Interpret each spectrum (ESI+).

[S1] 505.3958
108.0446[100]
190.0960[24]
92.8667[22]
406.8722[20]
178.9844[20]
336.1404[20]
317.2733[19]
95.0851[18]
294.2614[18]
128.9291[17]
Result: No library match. No formula scored well. By mass alone: 108.0446 C6H6NO+, 95.0851 C7H11+. tR 3172 s.

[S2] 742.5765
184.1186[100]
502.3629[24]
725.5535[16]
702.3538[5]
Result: Ion formula probably C42H81NO7P+. A better scan would help confirm this. Some main peaks are unassigned, so the spectrum may be mixed. tR 3321 s.

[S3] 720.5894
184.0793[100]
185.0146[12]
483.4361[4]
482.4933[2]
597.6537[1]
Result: Ion formula C40H83NO7P+; adduct and structure open. A better scan would help confirm this. Some main peaks are unassigned, so the spectrum may be mixed. tR 3554 s.

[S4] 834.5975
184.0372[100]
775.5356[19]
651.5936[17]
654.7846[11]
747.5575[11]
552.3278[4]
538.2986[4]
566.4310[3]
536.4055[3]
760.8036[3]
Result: Tentatively the lipid PC 40:6 (C48H84NO8P, [M+H]+). A better scan would help confirm this. Confidence 0.63. tR 3186 s.
Peak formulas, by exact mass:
- 184.0372: C4H11NO5P+
- 651.5936: C41H79O5+

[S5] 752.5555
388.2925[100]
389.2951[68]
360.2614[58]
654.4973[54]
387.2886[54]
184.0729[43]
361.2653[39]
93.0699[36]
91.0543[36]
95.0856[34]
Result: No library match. No formula scored well. By mass alone: 95.0856 C7H11+, 93.0699 C7H9+, 91.0543 C7H7+. Commonly read as 91.0543 (benzyl or tropylium), though other structures fit. tR 3300 s.

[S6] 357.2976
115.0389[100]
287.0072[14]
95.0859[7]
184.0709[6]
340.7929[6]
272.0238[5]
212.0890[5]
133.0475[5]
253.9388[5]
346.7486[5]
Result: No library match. No formula scored well. By mass alone: 115.0389 C5H7O3+, 95.0859 C7H11+. tR 3336 s.

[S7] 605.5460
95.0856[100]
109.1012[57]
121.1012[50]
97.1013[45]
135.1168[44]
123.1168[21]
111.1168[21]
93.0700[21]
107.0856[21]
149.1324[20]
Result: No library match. No formula scored well. By mass alone: 149.1324 C11H17+, 135.1168 C10H15+, 123.1168 C9H15+, 121.1012 C9H13+, 111.1168 C8H15+, 109.1012 C8H13+, 107.0856 C8H11+, 97.1013 C7H13+, 95.0856 C7H11+, 93.0700 C7H9+. tR 3296 s.

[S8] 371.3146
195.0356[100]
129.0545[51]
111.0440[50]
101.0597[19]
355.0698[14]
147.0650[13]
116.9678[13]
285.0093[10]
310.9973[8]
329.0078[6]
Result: Ion formula C22H43O4+; adduct and structure open. tR 3176 s.

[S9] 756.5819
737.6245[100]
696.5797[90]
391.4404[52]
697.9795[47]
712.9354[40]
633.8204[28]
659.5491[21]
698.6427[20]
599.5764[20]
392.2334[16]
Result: Ion formula C43H81NO7P+; adduct and structure open. The selected precursor is its M+2 isotope peak. tR 3484 s.

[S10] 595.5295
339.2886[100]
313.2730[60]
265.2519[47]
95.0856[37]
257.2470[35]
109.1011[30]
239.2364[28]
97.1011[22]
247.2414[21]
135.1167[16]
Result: Ion C37H71O5+, likely [M+H]+ of C37H70O5; structure open. Confidence 0.94. tR 3595 s.
Peak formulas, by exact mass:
- 95.0856: C7H11+
- 97.1011: C7H13+
- 109.1011: C8H13+
- 135.1167: C10H15+
- 239.2364: C16H31O+
- 247.2414: C18H31+
- 257.2470: C16H33O2+
- 265.2519: C18H33O+
- 313.2730: C19H37O3+
- 339.2886: C21H39O3+

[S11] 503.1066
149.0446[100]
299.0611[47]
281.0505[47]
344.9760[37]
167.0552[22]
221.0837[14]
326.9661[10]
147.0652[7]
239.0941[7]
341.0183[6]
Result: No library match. No formula scored well. By mass alone: 149.0446 C5H9O5+, 147.0652 C6H11O4+. tR 3225 s.

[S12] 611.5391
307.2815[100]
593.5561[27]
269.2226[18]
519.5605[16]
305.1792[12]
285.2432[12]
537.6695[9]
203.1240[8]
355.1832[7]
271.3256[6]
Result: Ion formula probably C41H71O3+. Some main peaks are unassigned, so the spectrum may be mixed. tR 3410 s.

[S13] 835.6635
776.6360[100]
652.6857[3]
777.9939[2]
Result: Ion formula probably C47H93N2NaO6P+. A better scan would help confirm this. tR 3586 s.

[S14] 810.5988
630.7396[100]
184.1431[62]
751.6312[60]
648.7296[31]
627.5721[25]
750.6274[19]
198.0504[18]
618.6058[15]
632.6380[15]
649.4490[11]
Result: Ion formula probably C46H85NO8P+. A better scan would help confirm this. Some main peaks are unassigned, so the spectrum may be mixed. tR 3331 s.

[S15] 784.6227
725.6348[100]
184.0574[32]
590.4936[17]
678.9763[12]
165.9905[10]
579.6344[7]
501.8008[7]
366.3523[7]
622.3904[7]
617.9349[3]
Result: Ion formula probably C45H87NO7P+. tR 3555 s.

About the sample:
Organism: Homo sapiens
Instrument: LTQ Orbitrap Velos
This injection: method: lipidomics LC-MS/MS, positive mode, C18 column, LTQ Orbitrap Velos; material: cultured lung cells, lipid extract; treatment: mock infection; time: 36 h; extract: MPLEx chloroform/methanol, organic phase (lipids); strain: Calu-3
Study: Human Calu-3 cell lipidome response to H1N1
